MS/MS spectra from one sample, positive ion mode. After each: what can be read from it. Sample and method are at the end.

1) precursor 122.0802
>70%: 105.0547 [C4H9O3+]
30-70%: 122.0796 [C4H12NO3+ precursor]
<10%: 79.0368 106.0580
Ion formula probably C4H12NO3+. Retention 512 s.

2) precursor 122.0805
>70%: 105.0553 [C4H9O3+]
10-30%: 122.0805 [C4H12NO3+ precursor]
<10%: 79.0380 [C2H7O3+] 106.0605
Ion formula probably C4H12NO3+. Retention 514 s.

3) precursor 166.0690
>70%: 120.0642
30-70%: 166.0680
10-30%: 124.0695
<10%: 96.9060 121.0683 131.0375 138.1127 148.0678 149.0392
Precursor loses CH2O2 to 120.0642. Retention 514 s.

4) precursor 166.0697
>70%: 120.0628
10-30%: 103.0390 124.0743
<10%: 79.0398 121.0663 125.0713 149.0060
Precursor loses CH2O2 to 120.0628. Retention 515 s.

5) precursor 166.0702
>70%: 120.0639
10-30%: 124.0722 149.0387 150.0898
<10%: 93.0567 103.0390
Precursor loses CH2O2 to 120.0639. Ranked ion formulas (unconfirmed): C5H12NO5+ 0.58. Top candidate: [M+H]+ of C5H11NO5. Under C5H12NO5+: peaks explained: 120.0639 C4H10NO3+, 103.0390 C4H7O3+. Retention 517 s.

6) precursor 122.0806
>70%: 105.0544 [C4H9O3+]
10-30%: 122.0808 [C4H12NO3+ precursor]
<10%: 79.0387 [C2H7O3+]
Ion formula probably C4H12NO3+. Retention 517 s.

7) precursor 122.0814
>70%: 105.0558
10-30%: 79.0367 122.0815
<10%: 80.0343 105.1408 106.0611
Ion formula probably C4H12NO3+. This scan alone may not settle the call. Retention 520 s.

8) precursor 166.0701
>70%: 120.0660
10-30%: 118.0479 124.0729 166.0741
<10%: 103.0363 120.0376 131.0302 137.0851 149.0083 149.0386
Ranked ion formulas (unconfirmed): C5H12NO5+ 0.51. Top candidate: [M+H]+ of C5H11NO5. Retention 521 s.

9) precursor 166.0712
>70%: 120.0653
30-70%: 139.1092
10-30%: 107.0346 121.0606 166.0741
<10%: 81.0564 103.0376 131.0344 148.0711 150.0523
Precursor loses CH2O2 to 120.0653. Retention 522 s.

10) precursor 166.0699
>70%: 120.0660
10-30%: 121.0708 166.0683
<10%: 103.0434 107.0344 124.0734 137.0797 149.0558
Ranked ion formulas (unconfirmed): C5H12NO5+ 0.56. Top candidate: [M+H]+ of C5H11NO5. Under C5H12NO5+: fragment formulas: 120.0660 C4H10NO3+, 107.0344 C3H7O4+. Retention 522 s.

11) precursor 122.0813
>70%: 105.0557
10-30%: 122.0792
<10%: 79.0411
The ion is C4H12NO3+. This scan alone may not settle the call. Retention 525 s.

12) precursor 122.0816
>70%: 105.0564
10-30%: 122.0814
The ion is C4H12NO3+. This scan alone may not settle the call. Retention 526 s.

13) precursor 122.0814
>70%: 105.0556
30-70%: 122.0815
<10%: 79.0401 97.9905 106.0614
The ion is C4H12NO3+. This scan alone may not settle the call. Retention 527 s.

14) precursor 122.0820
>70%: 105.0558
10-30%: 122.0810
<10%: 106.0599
The ion is C4H12NO3+. This scan alone may not settle the call. Retention 529 s.

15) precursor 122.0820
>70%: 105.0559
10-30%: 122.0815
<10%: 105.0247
The ion is C4H12NO3+. This scan alone may not settle the call. Retention 530 s.

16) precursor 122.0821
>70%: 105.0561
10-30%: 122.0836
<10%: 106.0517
The ion is C4H12NO3+. This scan alone may not settle the call. Retention 531 s.

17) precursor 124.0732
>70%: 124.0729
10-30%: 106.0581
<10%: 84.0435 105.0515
Ion formula probably C5H11NNaO+. Retention 535 s.

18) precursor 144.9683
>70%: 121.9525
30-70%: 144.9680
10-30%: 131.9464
Likely inorganic or metal-containing ion. Retention 538 s.

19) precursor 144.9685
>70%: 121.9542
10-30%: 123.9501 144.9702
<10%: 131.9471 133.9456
Likely inorganic or metal-containing ion. Retention 539 s.

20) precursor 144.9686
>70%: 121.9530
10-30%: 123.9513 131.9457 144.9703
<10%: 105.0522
Likely inorganic or metal-containing ion. Retention 540 s.

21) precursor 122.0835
>70%: 105.0565 [C3H10N2P+]
10-30%: 122.0832 [C3H13N3P+ precursor]
<10%: 79.0406 106.0558
Ion formula probably C3H13N3P+. Retention 542 s.

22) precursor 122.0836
>70%: 105.0562 [C3H10N2P+]
10-30%: 122.0838 [C3H13N3P+ precursor]
<10%: 79.0411 103.0428 106.0616
Ion formula probably C3H13N3P+. Retention 544 s.

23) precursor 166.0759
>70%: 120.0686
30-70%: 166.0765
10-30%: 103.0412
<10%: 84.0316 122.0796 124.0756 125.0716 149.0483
Not annotated. Retention 556 s.

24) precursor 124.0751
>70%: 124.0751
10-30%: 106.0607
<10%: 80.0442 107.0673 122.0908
Ion formula probably C7H10NO+. Retention 557 s.

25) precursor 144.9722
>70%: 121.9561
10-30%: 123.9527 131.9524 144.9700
Likely inorganic or metal-containing ion. Retention 571 s.

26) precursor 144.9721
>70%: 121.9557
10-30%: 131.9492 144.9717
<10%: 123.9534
Likely inorganic or metal-containing ion. Retention 571 s.

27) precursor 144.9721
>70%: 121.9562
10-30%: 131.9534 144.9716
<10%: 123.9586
Likely inorganic or metal-containing ion. Retention 572 s.

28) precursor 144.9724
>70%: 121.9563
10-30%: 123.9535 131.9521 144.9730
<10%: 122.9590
Likely inorganic or metal-containing ion. Retention 573 s.

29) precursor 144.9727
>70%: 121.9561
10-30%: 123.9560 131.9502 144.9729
Likely inorganic or metal-containing ion. Retention 577 s.

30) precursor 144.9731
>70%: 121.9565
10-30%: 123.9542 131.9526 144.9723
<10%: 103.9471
Likely inorganic or metal-containing ion. Retention 578 s.

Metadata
Study organism: Homo sapiens
MS platform: maXis
Run details: medium: tryptic soy broth; material: culture supernatant; method: C18 reverse phase, positive ESI, maXis Impact HD; setting: aerobic; strain: Enterococcus faecalis R712; extract: SPE, 100% methanol elution
Title: HMP cultures full set
Tags: bacteria, cultures, gut
